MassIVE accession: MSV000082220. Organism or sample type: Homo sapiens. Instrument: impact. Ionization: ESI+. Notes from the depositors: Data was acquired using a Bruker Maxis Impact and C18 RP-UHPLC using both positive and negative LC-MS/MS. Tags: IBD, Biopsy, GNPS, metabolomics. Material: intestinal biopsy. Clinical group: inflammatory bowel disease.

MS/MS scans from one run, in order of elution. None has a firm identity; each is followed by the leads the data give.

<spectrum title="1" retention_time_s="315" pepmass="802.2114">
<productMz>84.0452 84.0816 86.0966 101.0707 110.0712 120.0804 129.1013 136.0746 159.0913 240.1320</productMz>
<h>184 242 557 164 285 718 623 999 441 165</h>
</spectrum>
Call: Small ions: 110.0712 C5H8N3+, 101.0707 C4H9N2O+, 86.0966 C5H12N+. Commonly read as 110.0712 (histidine immonium), 86.0966 (leucine or isoleucine immonium), though other structures fit. No confident formula. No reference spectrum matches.

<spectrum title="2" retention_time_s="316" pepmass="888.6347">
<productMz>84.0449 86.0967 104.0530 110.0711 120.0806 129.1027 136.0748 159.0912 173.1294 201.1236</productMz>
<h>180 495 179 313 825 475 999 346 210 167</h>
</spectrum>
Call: Small ions: 110.0711 C5H8N3+, 86.0967 C5H12N+, 84.0449 C4H6NO+. Commonly read as 110.0711 (histidine immonium), 86.0967 (leucine or isoleucine immonium), 84.0449 (glutamate or glutamine fragment), though other structures fit. No confident formula. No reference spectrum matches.

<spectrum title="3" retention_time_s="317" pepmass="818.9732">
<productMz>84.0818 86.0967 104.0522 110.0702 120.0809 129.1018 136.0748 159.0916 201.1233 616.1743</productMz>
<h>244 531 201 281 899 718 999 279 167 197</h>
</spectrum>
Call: Small ions: 86.0967 C5H12N+. Commonly read as 86.0967 (leucine or isoleucine immonium), though other structures fit. No confident formula. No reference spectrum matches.

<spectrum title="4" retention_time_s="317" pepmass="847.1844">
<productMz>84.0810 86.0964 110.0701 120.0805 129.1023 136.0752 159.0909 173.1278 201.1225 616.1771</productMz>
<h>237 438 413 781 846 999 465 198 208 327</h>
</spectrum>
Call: Small ions: 86.0964 C5H12N+, 84.0810 C5H10N+. Commonly read as 86.0964 (leucine or isoleucine immonium), 84.0810 (lysine or pipecolate immonium), though other structures fit. No confident formula. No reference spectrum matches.

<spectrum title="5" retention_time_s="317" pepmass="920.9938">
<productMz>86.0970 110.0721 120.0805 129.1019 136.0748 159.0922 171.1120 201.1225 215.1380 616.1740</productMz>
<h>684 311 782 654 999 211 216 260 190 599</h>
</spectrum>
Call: Small ions: 86.0970 C5H12N+. Commonly read as 86.0970 (leucine or isoleucine immonium), though other structures fit. No confident formula. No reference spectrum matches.

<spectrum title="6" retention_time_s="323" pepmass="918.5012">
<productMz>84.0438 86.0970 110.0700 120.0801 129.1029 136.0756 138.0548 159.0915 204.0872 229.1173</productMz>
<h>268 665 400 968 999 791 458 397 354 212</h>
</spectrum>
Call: Small ions: 138.0548 C7H8NO2+, 86.0970 C5H12N+, 84.0438 C4H6NO+. Commonly read as 86.0970 (leucine or isoleucine immonium), 84.0438 (glutamate or glutamine fragment), though other structures fit. No confident formula. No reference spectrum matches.

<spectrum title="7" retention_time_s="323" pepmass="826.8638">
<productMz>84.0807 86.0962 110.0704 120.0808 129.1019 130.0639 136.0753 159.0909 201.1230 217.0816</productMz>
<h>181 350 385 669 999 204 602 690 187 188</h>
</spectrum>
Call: Small ions: 110.0704 C5H8N3+, 86.0962 C5H12N+, 84.0807 C5H10N+. Commonly read as 110.0704 (histidine immonium), 86.0962 (leucine or isoleucine immonium), 84.0807 (lysine or pipecolate immonium), though other structures fit. No confident formula. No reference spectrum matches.

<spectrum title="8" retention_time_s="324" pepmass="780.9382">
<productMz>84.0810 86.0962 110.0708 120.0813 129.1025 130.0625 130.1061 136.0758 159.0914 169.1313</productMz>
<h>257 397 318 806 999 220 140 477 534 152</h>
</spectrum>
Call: Small ions: 110.0708 C5H8N3+, 86.0962 C5H12N+, 84.0810 C5H10N+. Commonly read as 110.0708 (histidine immonium), 86.0962 (leucine or isoleucine immonium), 84.0810 (lysine or pipecolate immonium), though other structures fit. No confident formula. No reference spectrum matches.

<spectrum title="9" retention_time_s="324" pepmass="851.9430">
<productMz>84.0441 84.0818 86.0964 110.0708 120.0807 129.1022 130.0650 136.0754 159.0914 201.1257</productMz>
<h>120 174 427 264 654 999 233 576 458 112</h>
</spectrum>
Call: Small ions: 130.0650 C9H8N+, 110.0708 C5H8N3+, 86.0964 C5H12N+, 84.0441 C4H6NO+. Commonly read as 130.0650 (indole methylene), 110.0708 (histidine immonium), 86.0964 (leucine or isoleucine immonium), though other structures fit. No confident formula. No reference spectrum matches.

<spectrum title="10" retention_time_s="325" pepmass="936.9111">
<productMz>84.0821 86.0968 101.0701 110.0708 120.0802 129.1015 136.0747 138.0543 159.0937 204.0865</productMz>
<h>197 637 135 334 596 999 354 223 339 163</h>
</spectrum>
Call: Small ions: 110.0708 C5H8N3+, 101.0701 C4H9N2O+, 86.0968 C5H12N+. Commonly read as 110.0708 (histidine immonium), 86.0968 (leucine or isoleucine immonium), though other structures fit. No confident formula. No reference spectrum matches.

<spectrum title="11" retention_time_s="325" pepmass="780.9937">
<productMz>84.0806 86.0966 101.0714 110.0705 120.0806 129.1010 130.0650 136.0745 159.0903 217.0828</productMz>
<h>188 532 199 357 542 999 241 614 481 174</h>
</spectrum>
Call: Small ions: 130.0650 C9H8N+, 110.0705 C5H8N3+, 101.0714 C4H9N2O+, 86.0966 C5H12N+, 84.0806 C5H10N+. Commonly read as 130.0650 (indole methylene), 110.0705 (histidine immonium), 86.0966 (leucine or isoleucine immonium), though other structures fit. No confident formula. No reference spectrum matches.

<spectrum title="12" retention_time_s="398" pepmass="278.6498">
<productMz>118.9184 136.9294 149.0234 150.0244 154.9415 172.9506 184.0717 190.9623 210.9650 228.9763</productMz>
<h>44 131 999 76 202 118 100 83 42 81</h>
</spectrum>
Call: Likely inorganic or metal-containing ion. Estimated probability 0.80.

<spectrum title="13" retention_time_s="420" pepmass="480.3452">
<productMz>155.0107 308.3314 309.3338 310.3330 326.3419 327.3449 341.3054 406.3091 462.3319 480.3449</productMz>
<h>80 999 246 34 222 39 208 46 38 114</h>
<assignment>"C3H8O5P+" "C21H42N+" "" "" "C21H44NO+" "" "C21H41O3+" "C21H45NO4P+" "" "precursor"</assignment>
</spectrum>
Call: C24H51NO6P+; most likely C24H50NO6P as [M+H]+. No structure assigned. Likely class: Glycerophospholipids. Estimated probability 0.96.
Structure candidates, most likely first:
  CCCCCCCCCCCCCCC=CC(C[N+](C)(C)C)OP(=O)(O)OCC(O)CO as [M+H]+, p=0.05
  CCCCCCCCC=CCCCCCCCCCNCCOP(=O)(O)OCC(O)CO as [M+H]+ (in silico), p=0.05
  other, p=0.90

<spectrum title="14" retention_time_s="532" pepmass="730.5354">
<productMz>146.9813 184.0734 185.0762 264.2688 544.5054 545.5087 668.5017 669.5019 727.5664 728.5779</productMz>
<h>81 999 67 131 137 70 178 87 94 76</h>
<assignment>"" "C5H15NO4P+" "" "C18H34N+" "" "" "C38H71NO6P+" "" "" ""</assignment>
</spectrum>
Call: C40H77NO8P+; most likely C40H76NO8P as [M+H]+. No structure assigned. Likely class: Glycerophospholipids. Estimated probability 0.97.

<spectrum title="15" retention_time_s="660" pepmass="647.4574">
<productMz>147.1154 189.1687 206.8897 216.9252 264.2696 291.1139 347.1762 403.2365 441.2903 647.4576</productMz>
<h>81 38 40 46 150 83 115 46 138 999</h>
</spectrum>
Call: Composition C42H64O3P+; not identified further. This scan alone may not settle the call.
